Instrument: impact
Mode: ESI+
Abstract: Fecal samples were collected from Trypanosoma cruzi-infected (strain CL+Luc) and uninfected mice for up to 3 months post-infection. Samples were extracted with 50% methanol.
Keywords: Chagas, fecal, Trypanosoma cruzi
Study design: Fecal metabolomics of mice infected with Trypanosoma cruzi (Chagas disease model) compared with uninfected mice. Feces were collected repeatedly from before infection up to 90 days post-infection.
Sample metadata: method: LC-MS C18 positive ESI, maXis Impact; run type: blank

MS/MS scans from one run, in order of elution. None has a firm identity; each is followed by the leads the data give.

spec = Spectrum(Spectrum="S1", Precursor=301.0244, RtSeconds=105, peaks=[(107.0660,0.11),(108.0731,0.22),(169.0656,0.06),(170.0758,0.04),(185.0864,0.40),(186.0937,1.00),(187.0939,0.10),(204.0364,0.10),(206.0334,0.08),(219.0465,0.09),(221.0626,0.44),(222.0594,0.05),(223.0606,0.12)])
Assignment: Ranked ion formulas (unconfirmed): C12H14ClN2OS2+, score 0.67. Top candidate: [M+H]+ of C12H13ClN2OS2. If C12H14ClN2OS2+: fragment formulas: 186.0937 C12H12NO+, 169.0656 C12H9O+. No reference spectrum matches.

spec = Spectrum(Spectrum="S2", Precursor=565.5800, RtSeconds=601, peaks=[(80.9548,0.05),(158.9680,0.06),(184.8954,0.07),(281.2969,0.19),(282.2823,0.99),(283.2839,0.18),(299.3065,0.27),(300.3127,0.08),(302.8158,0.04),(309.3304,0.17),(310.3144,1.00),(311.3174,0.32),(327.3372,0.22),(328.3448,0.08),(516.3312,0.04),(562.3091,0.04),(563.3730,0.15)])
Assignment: Ranked ion formulas (unconfirmed): C35H73N4O+, score 0.21. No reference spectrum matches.

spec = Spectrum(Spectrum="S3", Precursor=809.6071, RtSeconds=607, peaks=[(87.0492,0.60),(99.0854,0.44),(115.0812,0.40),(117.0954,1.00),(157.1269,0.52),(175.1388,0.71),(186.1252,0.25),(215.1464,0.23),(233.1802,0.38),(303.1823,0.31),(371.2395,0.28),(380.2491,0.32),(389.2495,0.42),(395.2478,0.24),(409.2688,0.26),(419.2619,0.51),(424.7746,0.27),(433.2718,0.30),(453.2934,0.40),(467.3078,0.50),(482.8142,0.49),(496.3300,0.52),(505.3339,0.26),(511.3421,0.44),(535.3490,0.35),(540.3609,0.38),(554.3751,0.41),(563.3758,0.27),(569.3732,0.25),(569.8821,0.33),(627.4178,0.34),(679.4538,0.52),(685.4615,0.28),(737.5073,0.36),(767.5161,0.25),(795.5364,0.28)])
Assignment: Best ion formula, uncertain: C42H86N2O10P+.

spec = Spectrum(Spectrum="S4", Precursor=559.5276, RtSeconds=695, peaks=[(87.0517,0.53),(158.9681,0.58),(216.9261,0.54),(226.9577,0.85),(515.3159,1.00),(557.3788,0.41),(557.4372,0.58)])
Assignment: Likely inorganic or metal-containing ion. This scan alone may not settle the call.

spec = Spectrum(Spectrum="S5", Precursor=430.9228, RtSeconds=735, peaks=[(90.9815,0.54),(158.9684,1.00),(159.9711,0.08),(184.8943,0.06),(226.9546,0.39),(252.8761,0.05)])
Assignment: Likely inorganic or metal-containing ion. This scan alone may not settle the call.

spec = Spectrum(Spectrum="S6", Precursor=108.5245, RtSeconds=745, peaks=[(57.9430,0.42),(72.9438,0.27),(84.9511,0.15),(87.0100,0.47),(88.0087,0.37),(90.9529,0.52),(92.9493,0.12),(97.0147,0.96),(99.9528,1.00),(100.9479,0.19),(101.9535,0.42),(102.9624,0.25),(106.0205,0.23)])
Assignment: Likely inorganic or metal-containing ion.

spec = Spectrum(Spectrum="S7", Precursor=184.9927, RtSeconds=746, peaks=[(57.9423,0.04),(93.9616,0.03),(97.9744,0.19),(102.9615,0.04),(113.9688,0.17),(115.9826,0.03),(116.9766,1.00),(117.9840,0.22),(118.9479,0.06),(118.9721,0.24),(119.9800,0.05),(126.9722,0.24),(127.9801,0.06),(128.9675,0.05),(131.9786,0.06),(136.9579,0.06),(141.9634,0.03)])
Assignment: Likely inorganic or metal-containing ion.

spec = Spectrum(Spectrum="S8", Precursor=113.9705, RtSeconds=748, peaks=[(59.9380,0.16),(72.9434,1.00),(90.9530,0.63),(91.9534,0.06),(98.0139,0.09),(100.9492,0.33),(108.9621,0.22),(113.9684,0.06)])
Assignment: Likely inorganic or metal-containing ion.

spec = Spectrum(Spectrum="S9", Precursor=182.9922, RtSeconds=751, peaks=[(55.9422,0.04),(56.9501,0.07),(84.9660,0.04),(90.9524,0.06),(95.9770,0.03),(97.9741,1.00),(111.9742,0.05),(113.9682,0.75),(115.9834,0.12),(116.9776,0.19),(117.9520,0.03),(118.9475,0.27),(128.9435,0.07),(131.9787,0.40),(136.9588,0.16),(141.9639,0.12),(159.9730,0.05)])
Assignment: Likely inorganic or metal-containing ion.
